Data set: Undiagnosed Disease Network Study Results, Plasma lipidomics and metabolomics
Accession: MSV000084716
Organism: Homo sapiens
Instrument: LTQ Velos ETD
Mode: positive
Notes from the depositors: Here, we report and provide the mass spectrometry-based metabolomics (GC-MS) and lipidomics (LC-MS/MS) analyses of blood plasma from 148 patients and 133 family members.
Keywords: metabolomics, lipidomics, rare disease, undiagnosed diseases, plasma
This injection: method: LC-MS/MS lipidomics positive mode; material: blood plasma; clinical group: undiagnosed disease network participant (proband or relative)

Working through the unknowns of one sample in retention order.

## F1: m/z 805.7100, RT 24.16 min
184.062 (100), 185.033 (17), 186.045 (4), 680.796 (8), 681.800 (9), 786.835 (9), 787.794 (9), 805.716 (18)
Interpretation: Best ion formula, uncertain: C46H96N2O6P+. The selected precursor is its M+2 isotope peak.

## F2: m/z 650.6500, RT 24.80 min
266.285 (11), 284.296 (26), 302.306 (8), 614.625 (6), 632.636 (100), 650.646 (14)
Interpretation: Tentatively the lipid Cer 42:1;O2 (C42H83NO3, [M+H]+).
Peak formulas, by exact mass: 650.646 = C42H84NO3+ precursor; 632.636 = C42H82NO2+ loss of H2O; 614.625 = C42H80NO+ loss of 2 H2O; 302.306 = C18H40NO2+; 284.296 = C18H38NO+; 266.285 = C18H36N+

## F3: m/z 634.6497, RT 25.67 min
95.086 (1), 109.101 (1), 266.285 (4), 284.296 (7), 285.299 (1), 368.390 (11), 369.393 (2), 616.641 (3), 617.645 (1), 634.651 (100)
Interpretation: Tentatively the lipid Cer 42:0;O2 (C42H85NO3, [M+H-H2O]+).
Peak formulas, by exact mass: 634.651 = C42H84NO2+ precursor; 616.641 = C42H82NO+ loss of H2O; 368.390 = C24H50NO+; 284.296 = C18H38NO+; 266.285 = C18H36N+; 109.101 = C8H13+; 95.086 = C7H11+

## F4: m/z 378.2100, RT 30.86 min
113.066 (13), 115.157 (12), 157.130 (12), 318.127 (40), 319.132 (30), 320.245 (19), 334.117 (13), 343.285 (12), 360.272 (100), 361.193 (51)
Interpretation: Best ion formula, uncertain: C17H32NO8+. This scan alone may not settle the call.
